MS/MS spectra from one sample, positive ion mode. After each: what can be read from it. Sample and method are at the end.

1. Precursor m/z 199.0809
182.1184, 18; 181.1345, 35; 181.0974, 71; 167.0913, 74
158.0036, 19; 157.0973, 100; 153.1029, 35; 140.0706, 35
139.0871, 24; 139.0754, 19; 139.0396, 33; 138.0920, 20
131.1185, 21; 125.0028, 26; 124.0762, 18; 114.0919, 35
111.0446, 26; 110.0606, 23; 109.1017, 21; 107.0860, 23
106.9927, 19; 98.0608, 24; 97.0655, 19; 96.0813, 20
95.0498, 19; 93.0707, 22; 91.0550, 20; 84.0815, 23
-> Fragments with one fitting formula: 111.0446 C6H7O2+, 109.1017 C8H13+, 107.0860 C8H11+, 97.0655 C6H9O+, 95.0498 C6H7O+, 93.0707 C7H9+, 91.0550 C7H7+. Formula: undetermined. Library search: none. Retention time: 0.6 min.

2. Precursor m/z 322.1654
322.1661, 100 "precursor"; 305.1506, 1; 305.1140, 2; 304.1920, 2
304.1574, 4; 304.1235, 3; 304.0804, 2; 290.1586, 1
286.1069, 1; 278.1389, 1 "C15H20NO4+ (loss of C2H4O)"; 277.1197, 1; 276.1614, 1 "C16H22NO3+ (loss of CH2O2)"
276.1240, 2 "C15H18NO4+ (loss of C2H6O)"; 262.1459, 1 "C15H20NO3+ (loss of C2H4O2)"; 262.1109, 1; 260.1263, 1
248.1284, 1 "C14H18NO3+ (loss of C3H6O2)"; 216.1031, 1 "C13H14NO2+ (loss of C4H10O3)"; 192.1750, 2 "C13H22N+ (loss of C4H2O5)"; 124.0760, 1 "C7H10NO+ (loss of C10H14O4)"
123.1046, 3; 122.0966, 2 "C8H12N+"; 111.0447, 1 "C6H7O2+"; 110.0607, 1 "C6H8NO+"
108.0813, 1 "C7H10N+"; 101.0602, 1 "C5H9O2+"; 98.0605, 1 "C5H8NO+"; 95.0498, 1 "C6H7O+"
-> Best ion formula, uncertain: C17H24NO5+. Another ion of the same compound would help confirm this. Estimated probability 0.68. Retention time: 0.6 min.

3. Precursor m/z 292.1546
292.1551, 100 "precursor"; 275.1404, 1; 274.1808, 3; 274.1453, 5 "C16H20NO3+ (loss of H2O)"
274.1088, 4; 264.1237, 2 "C14H18NO4+ (loss of C2H4)"; 260.1306, 1; 256.1329, 1
248.1629, 1; 248.1257, 1; 246.1840, 1; 246.1480, 2
246.1105, 2; 232.1340, 2 "C14H18NO2+ (loss of C2H4O2)"; 232.0960, 1; 230.1548, 1 "C15H20NO+ (loss of CH2O3)"
228.1384, 1 "C15H18NO+ (loss of CH2O2 + H2O)"; 228.1023, 1 "C14H14NO2+ (loss of C2H8O2)"; 218.1178, 1 "C13H16NO2+ (loss of C3H6O2)"; 214.1233, 1 "C14H16NO+ (loss of C2H6O3)"
206.0815, 1 "C11H12NO3+ (loss of C5H10O)"; 204.1024, 1 "C12H14NO2+ (loss of C4H8O2)"; 192.1010, 1; 190.0861, 1 "C11H12NO2+ (loss of C5H10O2)"
176.1438, 1 "C12H18N+ (loss of C4H4O4)"; 174.1271, 1; 160.1121, 1 "C11H14N+ (loss of C5H8O4)"; 96.0811, 1 "C6H10N+ (loss of C10H12O4)"
-> Composition C16H22NO4+; not identified further. This scan alone may not settle the call. Estimated probability 0.96. Retention time: 0.6 min.
Ranked candidates for C16H21NO4 [M+H]+: 4-cyano-4-(3,4-dimethoxyphenyl)-5-methylhexanoic acid, COc1ccc(C(C#N)(CCC(=O)O)C(C)C)cc1OC: 10% | other: 90%

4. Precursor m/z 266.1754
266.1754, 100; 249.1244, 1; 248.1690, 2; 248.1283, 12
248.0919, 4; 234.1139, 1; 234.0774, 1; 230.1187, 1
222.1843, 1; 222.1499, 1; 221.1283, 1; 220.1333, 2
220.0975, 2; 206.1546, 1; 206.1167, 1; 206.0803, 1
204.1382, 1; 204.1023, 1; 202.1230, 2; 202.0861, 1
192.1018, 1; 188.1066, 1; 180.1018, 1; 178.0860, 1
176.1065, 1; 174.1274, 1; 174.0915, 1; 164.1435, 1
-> Best ion formula, uncertain: C15H24NO3+. Retention time: 0.7 min.

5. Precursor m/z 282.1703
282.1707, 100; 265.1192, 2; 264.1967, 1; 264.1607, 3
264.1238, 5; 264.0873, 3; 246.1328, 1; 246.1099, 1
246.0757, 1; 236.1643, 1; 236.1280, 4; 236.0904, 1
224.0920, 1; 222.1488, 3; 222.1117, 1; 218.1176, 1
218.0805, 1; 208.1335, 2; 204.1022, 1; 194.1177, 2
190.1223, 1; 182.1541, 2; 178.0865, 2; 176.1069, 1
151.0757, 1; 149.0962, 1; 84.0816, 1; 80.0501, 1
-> C15H24NO4+; most likely C15H23NO4 as [M+H]+. No structure assigned. Retention time: 0.7 min.

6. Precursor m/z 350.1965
350.1967, 100 "precursor"; 333.1467, 2; 333.1114, 2; 332.1867, 5 "C19H26NO4+ (loss of H2O)"
332.1540, 2; 332.1185, 3; 318.1407, 1; 315.1022, 1
314.1048, 1; 306.2079, 1 "C18H28NO3+ (loss of CO2)"; 306.1745, 1; 304.1915, 1 "C18H26NO3+ (loss of CH2O2)"
304.1594, 1; 304.1221, 1; 297.0971, 1; 290.1426, 1
288.1961, 1 "C18H26NO2+ (loss of CH2O3)"; 288.1610, 1 "C17H22NO3+ (loss of C2H6O2)"; 269.1009, 1; 251.0915, 1 "C13H15O5+ (loss of C6H13N)"
176.0923, 1 "C7H14NO4+ (loss of C12H14O)"; 164.1434, 1 "C11H18N+ (loss of C8H10O5)"; 138.0554, 1 "C7H8NO2+"; 124.1125, 1 "C8H14N+"
111.0447, 1 "C6H7O2+"; 99.0446, 1 "C5H7O2+"; 96.0813, 1 "C6H10N+"; 95.0498, 1 "C6H7O+"
-> Best ion formula, uncertain: C19H28NO5+. Estimated probability 0.81. Retention time: 0.7 min.

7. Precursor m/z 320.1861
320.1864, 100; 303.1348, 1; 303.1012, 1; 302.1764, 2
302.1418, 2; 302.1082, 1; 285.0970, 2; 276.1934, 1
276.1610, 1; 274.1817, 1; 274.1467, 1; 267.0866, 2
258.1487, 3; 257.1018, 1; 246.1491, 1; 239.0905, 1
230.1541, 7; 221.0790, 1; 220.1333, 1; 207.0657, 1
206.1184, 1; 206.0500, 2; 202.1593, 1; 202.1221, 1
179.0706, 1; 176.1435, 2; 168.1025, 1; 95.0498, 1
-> Best ion formula, uncertain: C18H26NO4+. Retention time: 0.7 min.

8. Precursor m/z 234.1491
234.1489, 100 "precursor"; 216.1741, 1; 216.1385, 2 "C14H18NO+ (loss of H2O)"; 216.1026, 3
202.1236, 1 "C13H16NO+ (loss of CH4O)"; 192.1024, 1 "C11H14NO2+ (loss of C3H6)"; 190.1227, 1 "C12H16NO+ (loss of C2H4O)"; 188.1433, 1 "C13H18N+ (loss of CH2O2)"
188.1066, 2; 174.1279, 2 "C12H16N+ (loss of C2H4O2)"; 160.1110, 1; 146.0966, 1 "C10H12N+ (loss of C4H8O2)"
-> Composition C14H20NO2+; not identified further. Estimated probability 1.00. Retention time: 0.7 min.

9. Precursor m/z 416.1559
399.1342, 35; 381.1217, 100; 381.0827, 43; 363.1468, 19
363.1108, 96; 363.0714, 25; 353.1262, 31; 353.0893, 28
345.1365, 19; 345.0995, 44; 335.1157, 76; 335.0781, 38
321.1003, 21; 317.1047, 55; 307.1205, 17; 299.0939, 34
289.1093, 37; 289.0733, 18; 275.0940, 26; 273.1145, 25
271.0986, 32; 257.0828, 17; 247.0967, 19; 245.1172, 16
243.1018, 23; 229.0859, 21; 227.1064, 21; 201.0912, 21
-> C18H26NO10+; most likely C18H22O10 as [M+NH4]+. No structure assigned. Retention time: 0.7 min.

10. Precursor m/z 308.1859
308.1864, 100 "precursor"; 291.1347, 4; 291.0996, 1; 290.1762, 2 "C17H24NO3+ (loss of H2O)"
290.1427, 2; 290.1046, 2; 290.0673, 1; 264.1964, 1 "C16H26NO2+ (loss of CO2)"
263.1399, 1; 262.1816, 1 "C16H24NO2+ (loss of CH2O2)"; 262.1103, 1; 248.1659, 1 "C15H22NO2+ (loss of C2H4O2)"
248.1293, 1 "C14H18NO3+ (loss of C3H8O)"; 246.1136, 1 "C14H16NO3+ (loss of C3H10O)"; 244.0979, 1; 234.1138, 1 "C13H16NO3+ (loss of C4H10O)"
202.0868, 1; 178.1591, 1 "C12H20N+ (loss of C5H6O4)"; 178.0863, 1 "C10H12NO2+ (loss of C7H14O2)"; 164.1441, 1 "C11H18N+ (loss of C6H8O4)"
138.1281, 1 "C9H16N+ (loss of C8H10O4)"; 138.0555, 1 "C7H8NO2+ (loss of C10H18O2)"; 125.0600, 1 "C7H9O2+ (loss of C10H17NO2)"; 110.0607, 1 "C6H8NO+ (loss of C11H18O3)"
99.0447, 1 "C5H7O2+"; 96.0813, 1 "C6H10N+"; 95.0498, 1 "C6H7O+"; 83.0499, 1 "C5H7O+"
-> Best ion formula, uncertain: C17H26NO4+. This scan alone may not settle the call. Estimated probability 0.81. Retention time: 0.7 min.

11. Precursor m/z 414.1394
397.1111, 59; 396.1302, 20 "C18H22NO9+ (loss of H2O)"; 379.1411, 24; 379.1004, 100
361.1296, 37; 361.0922, 57 "C18H17O8+ (loss of 2 H2O + NH3)"; 351.1091, 32 "C17H19O8+ (loss of CH5NO2)"; 343.1161, 22
343.0841, 21 "C18H15O7+ (loss of H9NO3)"; 333.1342, 24; 333.0979, 66 "C17H17O7+ (loss of CH7NO3)"; 315.1236, 27
315.0869, 40 "C17H15O6+ (loss of CH9NO4)"; 305.1024, 25 "C16H17O6+ (loss of C2H7NO4)"; 297.1129, 15; 297.0760, 14 "C17H13O5+ (loss of CH11NO5)"
287.0921, 30 "C16H15O5+ (loss of C2H9NO5)"; 273.1132, 14 "C16H17O4+ (loss of C2H7NO6)"; 271.0973, 15 "C16H15O4+ (loss of C2H9NO6)"; 269.1126, 16
269.0834, 20; 259.0974, 20 "C15H15O4+ (loss of C3H9NO6)"; 255.1008, 14; 245.0808, 18 "C14H13O4+ (loss of C4H11NO6)"
243.1023, 18 "C15H15O3+ (loss of C3H9NO7)"; 241.0852, 18; 227.1057, 14; 213.0905, 14
-> C18H24NO10+; most likely C18H20O10 as [M+NH4]+. No structure assigned. Estimated probability 0.88. Retention time: 0.7 min.

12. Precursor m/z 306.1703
306.1707, 100 "precursor"; 288.1604, 3 "C17H22NO3+ (loss of H2O)"; 288.1308, 2; 274.1486, 2
262.1452, 1 "C15H20NO3+ (loss of C2H4O)"; 260.1658, 2 "C16H22NO2+ (loss of CH2O2)"; 260.1346, 2; 260.0965, 1
243.1369, 2; 232.0972, 1 "C13H14NO3+ (loss of C4H10O)"; 183.1155, 1; 172.0779, 1
152.0719, 1 "C8H10NO2+ (loss of C9H14O2)"; 130.0867, 2 "C6H12NO2+ (loss of C11H12O2)"; 125.0597, 1 "C7H9O2+ (loss of C10H15NO2)"; 122.0607, 1 "C7H8NO+ (loss of C10H16O3)"
98.0609, 1 "C5H8NO+"; 94.0650, 1 "C6H8N+"; 90.9072, 1
-> Best ion formula, uncertain: C17H24NO4+. Estimated probability 0.85. Retention time: 0.7 min.
Ranked candidates for C17H23NO4 [M+H]+: Lunacridine, COc1c(CC(O)C(C)C)c(=O)n(C)c2c(OC)cccc12: 17% | stemoninoamide, CCC1C2C(CCCN3C(=O)CCC23)OC12C=C(C)C(=O)O2: 4% | other: 79%

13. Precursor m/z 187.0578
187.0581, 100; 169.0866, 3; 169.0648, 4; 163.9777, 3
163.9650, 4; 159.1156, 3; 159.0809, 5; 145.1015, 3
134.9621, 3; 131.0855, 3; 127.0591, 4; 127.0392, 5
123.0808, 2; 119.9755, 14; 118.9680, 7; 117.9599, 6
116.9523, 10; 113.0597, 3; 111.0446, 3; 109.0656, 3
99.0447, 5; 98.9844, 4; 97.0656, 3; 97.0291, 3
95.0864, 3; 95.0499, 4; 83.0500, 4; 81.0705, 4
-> C6H12NaO5+; most likely C6H12O5 as [M+Na]+. No structure assigned. Retention time: 0.8 min.

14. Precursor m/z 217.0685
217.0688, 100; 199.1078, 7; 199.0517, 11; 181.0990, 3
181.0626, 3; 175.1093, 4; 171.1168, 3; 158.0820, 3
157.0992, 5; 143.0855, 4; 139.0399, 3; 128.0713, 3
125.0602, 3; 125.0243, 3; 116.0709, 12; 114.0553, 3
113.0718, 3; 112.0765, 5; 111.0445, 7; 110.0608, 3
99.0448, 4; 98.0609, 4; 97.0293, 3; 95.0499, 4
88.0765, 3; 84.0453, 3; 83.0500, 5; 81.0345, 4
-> C7H14NaO6+; most likely C7H14O6 as [M+Na]+. No structure assigned. Retention time: 0.8 min.

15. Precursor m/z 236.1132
218.1191, 5; 218.1023, 15 "C9H16NO5+ (loss of H2O)"; 218.0816, 9; 204.1223, 5
204.0867, 38 "C8H14NO5+ (loss of CH4O)"; 200.0916, 8; 190.0849, 5; 186.0762, 27 "C8H12NO4+ (loss of CH6O2)"
182.0814, 5 "C9H12NO3+ (loss of 3 H2O)"; 176.0920, 7 "C7H14NO4+ (loss of C2H4O2)"; 168.0656, 25 "C8H10NO3+ (loss of CH8O3)"; 158.0813, 11 "C7H12NO3+ (loss of C2H6O3)"
144.0656, 39 "C6H10NO3+ (loss of C3H8O3)"; 141.0549, 8 "C7H9O3+ (loss of C2H9NO3)"; 140.0708, 6 "C7H10NO2+ (loss of C2H8O4)"; 138.0550, 100 "C7H8NO2+ (loss of C2H10O4)"
127.0393, 7 "C6H7O3+ (loss of C3H11NO3)"; 126.0552, 86 "C6H8NO2+ (loss of C3H10O4)"; 116.0710, 6 "C5H10NO2+ (loss of C4H8O4)"; 113.0599, 5 "C6H9O2+ (loss of C3H9NO4)"
111.0444, 13 "C6H7O2+ (loss of C3H11NO4)"; 109.0289, 4 "C6H5O2+ (loss of C3H13NO4)"; 99.0447, 6 "C5H7O2+ (loss of C4H11NO4)"; 98.0606, 16 "C5H8NO+ (loss of C4H10O5)"
97.0290, 15 "C5H5O2+ (loss of C4H13NO4)"; 96.0449, 11 "C5H6NO+ (loss of C4H12O5)"; 84.0450, 33 "C4H6NO+ (loss of C5H12O5)"; 83.0499, 5 "C5H7O+ (loss of C4H11NO5)"
-> [M+H]+ of C9H17NO6; probably Methyl 2-acetamido-2-deoxy-glucopyranoside, COC1OC(CO)C(O)C(O)C1NC(C)=O or a near isomer. Likely class: Organooxygen compounds. Estimated probability 0.77. Retention time: 0.8 min.

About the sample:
Source given for the study: environmental samples
Acquired on: Q Exactive
Preparation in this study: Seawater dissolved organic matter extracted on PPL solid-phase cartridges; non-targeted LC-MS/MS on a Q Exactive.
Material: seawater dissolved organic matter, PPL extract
Extract: PPL solid-phase extraction
Setting: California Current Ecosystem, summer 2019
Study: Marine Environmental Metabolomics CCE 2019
